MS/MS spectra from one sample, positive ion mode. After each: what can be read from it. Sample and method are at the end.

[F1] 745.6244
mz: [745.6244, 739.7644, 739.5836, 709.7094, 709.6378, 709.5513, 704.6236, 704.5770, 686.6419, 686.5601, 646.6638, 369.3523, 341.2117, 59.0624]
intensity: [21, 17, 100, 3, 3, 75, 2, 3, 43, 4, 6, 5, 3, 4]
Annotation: Best ion formula, uncertain: C42H86N2O6P+. Some main peaks are unassigned, so the spectrum may be mixed. tR 9.0 min.

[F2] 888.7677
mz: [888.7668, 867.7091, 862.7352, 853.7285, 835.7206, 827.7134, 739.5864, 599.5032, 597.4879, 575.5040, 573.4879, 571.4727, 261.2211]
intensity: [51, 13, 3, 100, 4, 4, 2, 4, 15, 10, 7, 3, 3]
annotation: ["precursor", null, null, "C55H97O6+ (loss of H2O + NH3)", "C55H95O5+ (loss of 2 H2O + NH3)", null, null, null, null, "C37H67O4+", "C37H65O4+", null, null]
Annotation: C55H102NO7+; most likely C55H98O7 as [M+NH4]+. No structure assigned. Likely class: Glycerolipids. tR 9.0 min.

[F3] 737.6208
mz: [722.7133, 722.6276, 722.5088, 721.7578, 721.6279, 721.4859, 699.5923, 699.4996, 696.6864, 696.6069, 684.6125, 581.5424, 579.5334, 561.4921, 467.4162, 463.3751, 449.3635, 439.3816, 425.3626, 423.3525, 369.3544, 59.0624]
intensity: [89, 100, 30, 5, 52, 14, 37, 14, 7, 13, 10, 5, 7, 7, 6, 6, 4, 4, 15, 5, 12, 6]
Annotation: Best ion formula, uncertain: C47H81N2O4+. This ion alone may not settle the call. Some main peaks are unassigned, so the spectrum may be mixed. tR 9.0 min.

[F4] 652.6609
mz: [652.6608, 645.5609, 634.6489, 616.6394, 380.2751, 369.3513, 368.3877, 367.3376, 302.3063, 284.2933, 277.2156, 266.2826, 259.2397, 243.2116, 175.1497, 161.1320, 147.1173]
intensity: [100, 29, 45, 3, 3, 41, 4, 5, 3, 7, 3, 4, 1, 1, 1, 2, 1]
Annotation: C42H86NO3+; most likely C42H85NO3 as [M+H]+. No structure assigned. tR 9.0 min.

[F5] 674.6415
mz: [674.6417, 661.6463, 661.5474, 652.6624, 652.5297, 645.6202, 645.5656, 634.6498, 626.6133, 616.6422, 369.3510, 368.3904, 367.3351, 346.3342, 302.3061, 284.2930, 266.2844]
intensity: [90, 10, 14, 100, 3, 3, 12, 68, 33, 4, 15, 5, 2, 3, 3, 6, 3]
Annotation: The ion is C42H85NNaO3+. This ion alone may not settle the call. tR 9.1 min.

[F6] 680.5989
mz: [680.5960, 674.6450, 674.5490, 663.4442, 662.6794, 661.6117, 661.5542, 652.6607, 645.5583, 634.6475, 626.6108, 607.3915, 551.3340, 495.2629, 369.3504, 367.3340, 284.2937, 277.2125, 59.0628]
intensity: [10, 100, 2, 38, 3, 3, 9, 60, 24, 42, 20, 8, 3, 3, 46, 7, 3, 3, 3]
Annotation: Best ion formula, uncertain: C45H78NO3+. Some main peaks are unassigned, so the spectrum may be mixed. tR 9.1 min.

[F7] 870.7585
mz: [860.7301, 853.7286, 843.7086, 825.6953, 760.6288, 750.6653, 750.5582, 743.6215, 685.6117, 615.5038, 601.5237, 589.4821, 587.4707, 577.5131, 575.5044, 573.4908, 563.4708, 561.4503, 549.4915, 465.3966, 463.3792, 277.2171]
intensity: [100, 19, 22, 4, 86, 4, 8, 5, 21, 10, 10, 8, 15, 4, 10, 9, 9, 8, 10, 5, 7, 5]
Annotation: Best ion formula, uncertain: C55H100NO6+. Some main peaks are unassigned, so the spectrum may be mixed. tR 9.1 min.

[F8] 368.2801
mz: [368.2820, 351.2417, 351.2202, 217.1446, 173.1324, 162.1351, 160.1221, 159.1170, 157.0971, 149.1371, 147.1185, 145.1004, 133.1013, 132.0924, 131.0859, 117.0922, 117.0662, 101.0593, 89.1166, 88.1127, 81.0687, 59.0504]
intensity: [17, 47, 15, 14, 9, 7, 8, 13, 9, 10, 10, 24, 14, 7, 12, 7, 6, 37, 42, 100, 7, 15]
annotation: ["precursor", null, null, "C11H21O4+", "C13H17+", null, null, "C12H15+", null, null, null, "C11H13+", "C10H13+", null, "C10H11+", null, null, "C5H9O2+", null, "C5H14N+", "C6H9+", null]
Annotation: Best ion formula, uncertain: C21H38NO4+. Likely class: Steroids and steroid derivatives. tR 9.1 min.

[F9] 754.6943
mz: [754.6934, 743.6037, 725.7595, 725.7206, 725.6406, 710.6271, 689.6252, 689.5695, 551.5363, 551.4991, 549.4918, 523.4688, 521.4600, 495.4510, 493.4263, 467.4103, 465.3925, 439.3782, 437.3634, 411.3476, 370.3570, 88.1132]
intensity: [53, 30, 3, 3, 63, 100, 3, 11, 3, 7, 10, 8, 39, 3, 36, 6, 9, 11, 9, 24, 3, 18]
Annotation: The ion is C46H92NO6+. tR 9.1 min.

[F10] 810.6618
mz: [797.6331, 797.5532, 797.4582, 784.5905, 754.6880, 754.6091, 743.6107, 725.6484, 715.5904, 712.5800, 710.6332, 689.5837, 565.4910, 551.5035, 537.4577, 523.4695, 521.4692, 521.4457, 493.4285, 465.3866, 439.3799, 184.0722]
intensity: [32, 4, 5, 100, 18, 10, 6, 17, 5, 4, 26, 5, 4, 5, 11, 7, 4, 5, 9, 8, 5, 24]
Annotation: Best ion formula, uncertain: C51H88NO6+. This scan alone may not settle the call. tR 9.1 min.

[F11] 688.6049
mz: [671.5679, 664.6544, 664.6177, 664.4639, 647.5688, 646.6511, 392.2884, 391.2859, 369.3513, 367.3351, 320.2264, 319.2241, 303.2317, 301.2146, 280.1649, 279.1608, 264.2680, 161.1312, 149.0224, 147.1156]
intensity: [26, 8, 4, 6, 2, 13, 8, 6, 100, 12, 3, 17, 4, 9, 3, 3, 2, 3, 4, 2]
annotation: [null, null, null, null, null, null, null, null, "C27H45+", "C27H43+", null, null, null, "C20H29O2+", null, null, null, null, null, null]
Annotation: Best ion formula, uncertain: C47H78NO2+. tR 9.1 min.

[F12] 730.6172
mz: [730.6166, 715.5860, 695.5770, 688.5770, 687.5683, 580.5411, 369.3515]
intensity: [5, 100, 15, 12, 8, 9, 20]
annotation: ["precursor", null, "C49H75O2+ (loss of H2O + NH3)", null, "C47H75O3+ (loss of C2H5N)", "C40H70NO+", "C27H45+"]
Annotation: Best ion formula, uncertain: C49H80NO3+. tR 9.1 min.

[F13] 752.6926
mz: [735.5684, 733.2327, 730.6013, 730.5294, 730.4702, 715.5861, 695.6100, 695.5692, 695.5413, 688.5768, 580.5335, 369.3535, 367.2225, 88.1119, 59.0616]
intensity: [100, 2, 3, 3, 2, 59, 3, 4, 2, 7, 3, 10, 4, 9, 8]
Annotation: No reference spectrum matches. No formula scored well. By mass alone: 88.1119 C5H14N+, 59.0616 C2H7N2+. tR 9.2 min.

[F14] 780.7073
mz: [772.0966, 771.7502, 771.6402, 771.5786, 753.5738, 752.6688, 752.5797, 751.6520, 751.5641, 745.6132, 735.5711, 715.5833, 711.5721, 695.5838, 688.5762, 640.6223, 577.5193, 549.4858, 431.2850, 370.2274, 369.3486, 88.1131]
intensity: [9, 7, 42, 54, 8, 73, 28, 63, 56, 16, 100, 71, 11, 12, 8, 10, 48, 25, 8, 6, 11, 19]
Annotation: Best ion formula, uncertain: C48H94NO6+. Some main peaks are unassigned, so the spectrum may be mixed. tR 9.2 min.

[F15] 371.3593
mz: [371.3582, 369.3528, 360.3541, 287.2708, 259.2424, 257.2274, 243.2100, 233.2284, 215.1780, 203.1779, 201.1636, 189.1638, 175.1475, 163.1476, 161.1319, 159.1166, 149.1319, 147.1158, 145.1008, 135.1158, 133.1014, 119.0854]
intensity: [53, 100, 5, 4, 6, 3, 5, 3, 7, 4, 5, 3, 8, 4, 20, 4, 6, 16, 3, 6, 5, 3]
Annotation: Best ion formula, uncertain: C27H45+. The selected precursor is its M+2 isotope peak. tR 9.2 min.

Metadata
Run type: pooled QC
Method: QTOF positive mode
Study: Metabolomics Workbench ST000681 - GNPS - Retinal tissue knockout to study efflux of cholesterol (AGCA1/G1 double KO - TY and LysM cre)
